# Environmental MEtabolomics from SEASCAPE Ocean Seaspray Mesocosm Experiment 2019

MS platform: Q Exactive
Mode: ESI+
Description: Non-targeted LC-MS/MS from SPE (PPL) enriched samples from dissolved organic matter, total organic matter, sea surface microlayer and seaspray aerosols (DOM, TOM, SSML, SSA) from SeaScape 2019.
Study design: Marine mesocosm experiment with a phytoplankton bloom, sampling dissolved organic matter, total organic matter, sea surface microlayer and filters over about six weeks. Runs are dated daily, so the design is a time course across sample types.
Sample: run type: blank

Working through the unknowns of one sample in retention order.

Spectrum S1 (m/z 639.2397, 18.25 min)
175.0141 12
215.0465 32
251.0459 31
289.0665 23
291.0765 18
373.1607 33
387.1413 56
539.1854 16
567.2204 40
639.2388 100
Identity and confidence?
C32H40NaO12+; most likely C32H40O12 as [M+Na]+. No structure assigned.
Assigned peaks: 639.2388 C32H40NaO12+ (precursor); 387.1413 C19H24NaO7+; 373.1607 C19H26NaO6+; 215.0465 C14H8NaO+

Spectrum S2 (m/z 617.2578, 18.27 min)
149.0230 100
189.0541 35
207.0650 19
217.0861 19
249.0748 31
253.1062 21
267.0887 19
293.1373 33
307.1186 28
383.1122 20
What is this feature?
C32H41O12+; most likely C32H40O12 as [M+H]+. No structure assigned.
Assigned peaks: 383.1122 C21H19O7+; 293.1373 C16H21O5+; 253.1062 C13H17O5+; 249.0748 C13H13O5+; 217.0861 C13H13O3+; 207.0650 C11H11O4+; 189.0541 C11H9O3+; 149.0230 C8H5O3+

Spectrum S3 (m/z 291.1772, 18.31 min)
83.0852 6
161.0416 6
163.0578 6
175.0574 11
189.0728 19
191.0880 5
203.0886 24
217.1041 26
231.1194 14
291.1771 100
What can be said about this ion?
Ion formula probably C18H27OS+.
Assigned peaks: 291.1771 C18H27OS+ (precursor); 231.1194 C15H19S+ (C3H8O lost); 217.1041 C14H17S+ (C4H10O lost); 203.0886 C13H15S+ (C5H12O lost); 191.0880 C12H15S+; 189.0728 C12H13S+; 175.0574 C11H11S+; 163.0578 C10H11S+; 161.0416 C10H9S+; 83.0852 C6H11+

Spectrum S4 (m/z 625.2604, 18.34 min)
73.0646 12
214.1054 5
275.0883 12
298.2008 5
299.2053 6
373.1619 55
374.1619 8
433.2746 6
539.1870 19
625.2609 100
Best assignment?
Ion formula probably C32H42NaO11+.
Assigned peaks: 625.2609 C32H42NaO11+ (precursor); 539.1870 C27H32NaO10+ (C5H10O lost); 373.1619 C19H26NaO6+; 275.0883 C13H16NaO5+; 73.0646 C4H9O+

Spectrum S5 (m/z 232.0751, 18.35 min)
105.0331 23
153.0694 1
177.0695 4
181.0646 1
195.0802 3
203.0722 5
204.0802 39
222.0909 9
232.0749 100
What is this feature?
[M+H-H2O]+ of C16H11NO2, probably 2-Cyano-3,3-diphenylacrylic acid, N#CC(C(=O)O)=C(c1ccccc1)c1ccccc1.
Assigned peaks: 232.0749 C16H10NO+ (precursor); 204.0802 C15H10N+ (CO lost); 203.0722 C15H9N+•; 177.0695 C14H9+ (C2HNO lost); 105.0331 C7H5O+
Candidates for C16H11NO2 [M+H-H2O]+, with the chance of each: 2-Cyano-3,3-diphenylacrylic acid, N#CC(C(=O)O)=C(c1ccccc1)c1ccccc1 0.80; not listed 0.20

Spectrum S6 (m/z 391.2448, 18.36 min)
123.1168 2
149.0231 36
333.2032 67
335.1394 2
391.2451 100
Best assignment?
C21H36NaO5+; most likely C21H36O5 as [M+Na]+. No structure assigned.
Assigned peaks: 391.2451 C21H36NaO5+ (precursor); 333.2032 C18H30NaO4+ (C3H6O lost); 149.0231 C8H5O3+

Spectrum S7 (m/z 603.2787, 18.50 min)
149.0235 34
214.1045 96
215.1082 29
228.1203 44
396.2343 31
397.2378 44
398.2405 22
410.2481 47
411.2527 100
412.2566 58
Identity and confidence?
The ion is C32H43O11+. Another ion of the same compound would help confirm this.

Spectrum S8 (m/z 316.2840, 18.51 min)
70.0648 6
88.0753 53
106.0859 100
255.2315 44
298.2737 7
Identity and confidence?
[M+H]+ of C18H37NO3; probably N,N-bis(2-hydroxyethyl)tetradecanamide, CCCCCCCCCCCCCC(=O)N(CCO)CCO or a near isomer.
Assigned peaks: 298.2737 C18H36NO2+ (H2O lost); 255.2315 C16H31O2+ (C2H7NO lost); 106.0859 C4H12NO2+; 88.0753 C4H10NO+; 70.0648 C4H8N+
Candidates for C18H37NO3 [M+H]+, with the chance of each: N,N-bis(2-hydroxyethyl)tetradecanamide, CCCCCCCCCCCCCC(=O)N(CCO)CCO 0.73; not listed 0.27

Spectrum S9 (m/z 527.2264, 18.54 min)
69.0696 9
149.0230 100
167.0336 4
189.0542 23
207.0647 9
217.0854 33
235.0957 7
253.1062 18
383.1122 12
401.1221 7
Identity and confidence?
Ion formula probably C29H35O9+.
Assigned peaks: 401.1221 C21H21O8+; 383.1122 C21H19O7+; 253.1062 C13H17O5+; 235.0957 C13H15O4+; 217.0854 C13H13O3+; 207.0647 C11H11O4+; 189.0542 C11H9O3+; 149.0230 C8H5O3+; 69.0696 C5H9+

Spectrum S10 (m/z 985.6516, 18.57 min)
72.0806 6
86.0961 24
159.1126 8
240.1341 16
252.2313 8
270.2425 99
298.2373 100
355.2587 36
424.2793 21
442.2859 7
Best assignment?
Ion formula probably C48H89N8O13+.
Assigned peaks: 424.2793 C22H38N3O5+; 298.2373 C17H32NO3+; 270.2425 C16H32NO2+; 252.2313 C16H30NO+; 240.1341 C11H18N3O3+; 159.1126 C7H15N2O2+; 86.0961 C5H12N+; 72.0806 C4H10N+

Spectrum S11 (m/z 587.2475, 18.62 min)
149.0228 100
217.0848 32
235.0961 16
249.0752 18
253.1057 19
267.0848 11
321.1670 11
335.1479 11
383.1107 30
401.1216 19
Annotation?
Ion formula probably C31H39O11+.
Assigned peaks: 401.1216 C21H21O8+; 383.1107 C21H19O7+; 335.1479 C18H23O6+; 267.0848 C13H15O6+; 253.1057 C13H17O5+; 249.0752 C13H13O5+; 235.0961 C13H15O4+; 217.0848 C13H13O3+; 149.0228 C8H5O3+

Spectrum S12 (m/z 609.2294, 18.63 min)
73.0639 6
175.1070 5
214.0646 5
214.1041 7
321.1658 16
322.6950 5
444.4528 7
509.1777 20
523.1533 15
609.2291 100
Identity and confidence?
Ion formula probably C31H38NaO11+. Another ion of the same compound would help confirm this.

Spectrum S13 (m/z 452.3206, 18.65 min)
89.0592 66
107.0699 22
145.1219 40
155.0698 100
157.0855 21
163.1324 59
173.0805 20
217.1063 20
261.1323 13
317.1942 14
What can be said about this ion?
[M+NH4]+ of C22H42O8, probably Bis[2-(2-butoxyethoxy)ethyl] hexandioate, CCCCOCCOCCOC(=O)CCCCC(=O)OCCOCCOCCCC.
Assigned peaks: 217.1063 C10H17O5+; 173.0805 C8H13O4+; 163.1324 C8H19O3+ (*OCCOCCOCCCC); 157.0855 C8H13O3+; 155.0698 C8H11O3+; 145.1219 C8H17O2+ (*CCOCCOCCCC); 107.0699 C4H11O3+; 89.0592 C4H9O2+
Candidates for C22H42O8 [M+NH4]+, with the chance of each: Bis[2-(2-butoxyethoxy)ethyl] hexandioate, CCCCOCCOCCOC(=O)CCCCC(=O)OCCOCCOCCCC 0.71; bis[2-(2-butoxyethoxy)ethyl] 2-propylpropanedioate, CCCCOCCOCCOC(=O)C(CCC)C(=O)OCCOCCOCCCC 0.03; not listed 0.26

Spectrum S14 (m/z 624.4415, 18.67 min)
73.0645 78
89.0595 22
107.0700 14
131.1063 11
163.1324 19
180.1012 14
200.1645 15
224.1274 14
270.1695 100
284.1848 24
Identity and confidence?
Fragments with one fitting formula: 163.1324 C8H19O3+, 131.1063 C7H15O2+, 107.0700 C4H11O3+, 89.0595 C4H9O2+, 73.0645 C4H9O+. Commonly read as 89.0595 (polyethylene glycol unit), though other structures fit.

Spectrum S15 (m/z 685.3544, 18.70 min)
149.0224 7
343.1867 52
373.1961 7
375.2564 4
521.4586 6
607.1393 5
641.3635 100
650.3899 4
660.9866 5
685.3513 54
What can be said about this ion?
Ion formula probably C36H54NaO11+. A better scan would help confirm this.
Assigned peaks: 685.3513 C36H54NaO11+ (precursor); 641.3635 C35H54NaO9+ (CO2 lost); 343.1867 C19H28NaO4+; 149.0224 C8H5O3+
